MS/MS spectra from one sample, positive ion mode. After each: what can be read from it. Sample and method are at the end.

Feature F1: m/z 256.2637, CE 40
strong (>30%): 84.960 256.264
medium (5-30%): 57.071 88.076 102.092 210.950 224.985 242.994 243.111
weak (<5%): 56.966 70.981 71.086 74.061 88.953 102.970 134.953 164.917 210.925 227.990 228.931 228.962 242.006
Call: Ion C16H34NO+, likely [M+H]+ of C16H33NO; structure open. The spectrum may be mixed. Observed at 11.9 min.

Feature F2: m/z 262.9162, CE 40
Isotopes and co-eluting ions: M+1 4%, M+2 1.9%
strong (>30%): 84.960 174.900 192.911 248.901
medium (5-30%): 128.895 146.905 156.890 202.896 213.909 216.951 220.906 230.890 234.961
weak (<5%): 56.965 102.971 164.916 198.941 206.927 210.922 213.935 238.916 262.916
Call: Likely inorganic or metal-containing ion. Confidence 0.80. Observed at 11.9 min.

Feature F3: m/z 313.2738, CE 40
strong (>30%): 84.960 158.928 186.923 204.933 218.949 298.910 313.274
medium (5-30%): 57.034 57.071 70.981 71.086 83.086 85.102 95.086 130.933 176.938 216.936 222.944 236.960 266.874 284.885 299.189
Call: Ion formula C19H37O3+; adduct and structure open. A better scan would help confirm this. Much of the strong signal is not assigned to this ion. The spectrum may be mixed. Observed at 11.9 min.

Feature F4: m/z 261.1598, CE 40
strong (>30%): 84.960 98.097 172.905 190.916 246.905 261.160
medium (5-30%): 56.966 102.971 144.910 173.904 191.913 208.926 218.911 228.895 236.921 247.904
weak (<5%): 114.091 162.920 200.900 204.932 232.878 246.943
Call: Likely inorganic or metal-containing ion. Confidence 0.80. The spectrum may be mixed. Observed at 11.9 min.

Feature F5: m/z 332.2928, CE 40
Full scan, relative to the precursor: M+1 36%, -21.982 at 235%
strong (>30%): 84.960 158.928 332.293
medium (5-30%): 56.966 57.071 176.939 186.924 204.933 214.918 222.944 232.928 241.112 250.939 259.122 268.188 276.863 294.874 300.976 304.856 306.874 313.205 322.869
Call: Low-mass fragments fit 57.071 C4H9+. Observed at 11.9 min.

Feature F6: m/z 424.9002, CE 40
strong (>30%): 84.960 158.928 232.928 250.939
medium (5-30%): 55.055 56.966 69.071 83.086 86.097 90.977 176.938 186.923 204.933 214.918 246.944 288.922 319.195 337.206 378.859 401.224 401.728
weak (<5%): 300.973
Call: Likely inorganic or metal-containing ion. Confidence 0.80. Observed at 11.9 min.

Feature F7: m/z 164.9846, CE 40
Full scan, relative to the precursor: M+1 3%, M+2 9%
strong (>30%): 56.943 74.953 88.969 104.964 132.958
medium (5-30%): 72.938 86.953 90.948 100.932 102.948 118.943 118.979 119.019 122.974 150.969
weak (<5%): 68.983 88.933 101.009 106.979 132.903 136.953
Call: Likely inorganic or metal-containing ion. Confidence 0.80. Observed at 11.9 min.

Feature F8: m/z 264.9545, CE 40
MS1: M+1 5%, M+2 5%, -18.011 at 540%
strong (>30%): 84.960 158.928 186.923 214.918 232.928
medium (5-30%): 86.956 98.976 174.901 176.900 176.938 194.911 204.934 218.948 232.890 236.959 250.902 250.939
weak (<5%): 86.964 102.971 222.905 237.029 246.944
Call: Likely inorganic or metal-containing ion. Confidence 0.80. Observed at 11.9 min.

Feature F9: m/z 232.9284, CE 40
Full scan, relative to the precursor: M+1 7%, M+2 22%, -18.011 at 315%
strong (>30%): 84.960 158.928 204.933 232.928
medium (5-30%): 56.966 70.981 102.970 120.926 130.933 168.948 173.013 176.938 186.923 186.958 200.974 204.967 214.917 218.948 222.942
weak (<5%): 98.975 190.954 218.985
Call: Likely inorganic or metal-containing ion. Confidence 0.80. Observed at 11.9 min.

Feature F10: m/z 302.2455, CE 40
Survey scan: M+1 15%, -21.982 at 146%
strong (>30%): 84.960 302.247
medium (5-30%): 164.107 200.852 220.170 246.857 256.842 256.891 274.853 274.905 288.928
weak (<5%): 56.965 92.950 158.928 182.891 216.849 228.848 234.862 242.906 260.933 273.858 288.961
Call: No annotation. Observed at 11.9 min.

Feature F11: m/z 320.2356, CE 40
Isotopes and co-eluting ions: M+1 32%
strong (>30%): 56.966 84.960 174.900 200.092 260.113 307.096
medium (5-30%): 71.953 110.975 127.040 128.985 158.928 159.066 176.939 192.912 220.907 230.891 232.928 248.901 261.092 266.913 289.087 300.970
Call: Ion formula probably C18H35KNO+. This ion alone may not settle the call. Much of the strong signal is not assigned to this ion. Observed at 11.9 min.

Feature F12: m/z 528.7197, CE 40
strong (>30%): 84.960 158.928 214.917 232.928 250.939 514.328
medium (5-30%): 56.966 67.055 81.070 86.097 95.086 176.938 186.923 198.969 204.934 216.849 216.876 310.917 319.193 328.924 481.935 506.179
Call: Low-mass fragments fit 95.086 C7H11+, 86.097 C5H12N+, 81.070 C6H9+, 67.055 C5H7+. The spectrum may be mixed. Observed at 11.9 min.

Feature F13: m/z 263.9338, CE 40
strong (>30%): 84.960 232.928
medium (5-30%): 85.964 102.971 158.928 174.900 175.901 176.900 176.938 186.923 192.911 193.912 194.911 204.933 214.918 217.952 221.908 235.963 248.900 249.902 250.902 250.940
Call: Likely inorganic or metal-containing ion. Confidence 0.80. The spectrum may be mixed. Observed at 11.9 min.

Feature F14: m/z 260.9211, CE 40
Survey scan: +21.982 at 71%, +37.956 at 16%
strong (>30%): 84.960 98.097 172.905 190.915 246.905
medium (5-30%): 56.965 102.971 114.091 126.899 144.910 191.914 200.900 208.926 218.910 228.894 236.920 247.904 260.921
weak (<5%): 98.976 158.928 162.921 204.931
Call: Likely inorganic or metal-containing ion. Confidence 0.80. Observed at 11.9 min.

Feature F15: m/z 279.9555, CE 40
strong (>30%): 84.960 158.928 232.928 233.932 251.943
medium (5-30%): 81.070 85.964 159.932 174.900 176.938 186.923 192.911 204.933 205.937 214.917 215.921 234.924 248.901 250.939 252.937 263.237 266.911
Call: Likely inorganic or metal-containing ion. Confidence 0.80. The spectrum may be mixed. Observed at 11.9 min.

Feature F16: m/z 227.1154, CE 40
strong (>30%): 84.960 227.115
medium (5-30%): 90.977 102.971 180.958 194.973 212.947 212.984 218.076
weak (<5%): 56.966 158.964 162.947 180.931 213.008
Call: Likely inorganic or metal-containing ion. Confidence 0.80. The spectrum may be mixed. Observed at 11.9 min.

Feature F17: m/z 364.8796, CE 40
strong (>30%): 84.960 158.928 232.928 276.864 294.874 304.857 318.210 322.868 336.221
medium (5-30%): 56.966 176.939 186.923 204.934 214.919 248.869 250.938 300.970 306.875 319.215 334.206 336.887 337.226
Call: Likely inorganic or metal-containing ion. Confidence 0.80. The spectrum may be mixed. Observed at 11.9 min.

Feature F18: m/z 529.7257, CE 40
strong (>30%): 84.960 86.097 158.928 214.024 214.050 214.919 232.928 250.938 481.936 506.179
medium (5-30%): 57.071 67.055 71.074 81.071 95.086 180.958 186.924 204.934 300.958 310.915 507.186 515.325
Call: Likely inorganic or metal-containing ion. Confidence 0.80. The spectrum may be mixed. Observed at 11.9 min.

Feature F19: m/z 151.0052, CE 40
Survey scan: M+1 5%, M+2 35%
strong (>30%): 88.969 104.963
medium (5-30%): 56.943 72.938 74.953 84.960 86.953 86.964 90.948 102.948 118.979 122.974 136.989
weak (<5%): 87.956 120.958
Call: Likely inorganic or metal-containing ion. Confidence 0.80. Observed at 11.9 min.

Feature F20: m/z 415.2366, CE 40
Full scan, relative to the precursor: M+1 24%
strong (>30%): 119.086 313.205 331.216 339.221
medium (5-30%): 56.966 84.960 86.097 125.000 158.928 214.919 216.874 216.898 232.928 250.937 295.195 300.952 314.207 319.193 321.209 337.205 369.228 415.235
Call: Low-mass fragments fit 119.086 C9H11+, 86.097 C5H12N+. Observed at 11.9 min.

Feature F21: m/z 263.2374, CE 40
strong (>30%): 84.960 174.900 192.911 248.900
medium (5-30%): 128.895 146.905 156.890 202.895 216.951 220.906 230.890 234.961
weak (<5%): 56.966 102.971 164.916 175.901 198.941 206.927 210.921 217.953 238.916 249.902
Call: Likely inorganic or metal-containing ion. Confidence 0.80. The spectrum may be mixed. Observed at 11.9 min.

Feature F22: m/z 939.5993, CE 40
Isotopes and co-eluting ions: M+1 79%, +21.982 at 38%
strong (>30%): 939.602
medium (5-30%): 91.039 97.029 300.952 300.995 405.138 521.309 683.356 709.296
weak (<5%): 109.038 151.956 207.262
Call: Low-mass fragments fit 97.029 C5H5O2+, 91.039 C3H7O3+. Observed at 11.9 min.

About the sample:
Organism: Triticum aestivum
Instrument: Thermo Q Exactive HF-X Orbitrap
This injection: method: positive polarity, C18; strain: Zhengmai 7698; extract: 80% methanol; material: grain; chromatography: Reversed phase; Thermo Hypersil GOLD C18 (100 x 2.1mm, 1.9um); sample source: wheat grains
Data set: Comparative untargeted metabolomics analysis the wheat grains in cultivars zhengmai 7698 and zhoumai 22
